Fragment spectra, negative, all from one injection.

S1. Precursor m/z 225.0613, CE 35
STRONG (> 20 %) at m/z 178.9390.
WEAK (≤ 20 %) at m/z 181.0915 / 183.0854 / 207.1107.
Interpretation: Tentative composition C7H13O8-. This ion alone may not settle the call. Some main peaks are unassigned, so the spectrum may be mixed. RT = 1019 s

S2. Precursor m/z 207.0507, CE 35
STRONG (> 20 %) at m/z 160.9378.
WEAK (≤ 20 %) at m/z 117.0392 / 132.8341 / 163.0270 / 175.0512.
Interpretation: Tentative composition C7H11O7-. Some main peaks are unassigned, so the spectrum may be mixed. The spectrum may be mixed. RT = 1022 s

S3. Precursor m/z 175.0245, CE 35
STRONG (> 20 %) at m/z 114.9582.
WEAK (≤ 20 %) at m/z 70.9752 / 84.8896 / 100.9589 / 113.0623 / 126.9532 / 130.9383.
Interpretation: Tentative composition C6H7O6-. This scan alone may not settle the call. Some main peaks are unassigned, so the spectrum may be mixed. RT = 1024 s

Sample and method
Listed for the study as a whole: Petroselinum crispum, blank sample
Mass spectrometer: LTQ-FT (Thermo Fisher Scientific)
This injection: cultivar: Paramount; organism: Petroselinum crispum; tissue: shoot; treatment: cultivation shelf grown, 15N labeled
Study: LC-MS analysis of parsley
Repository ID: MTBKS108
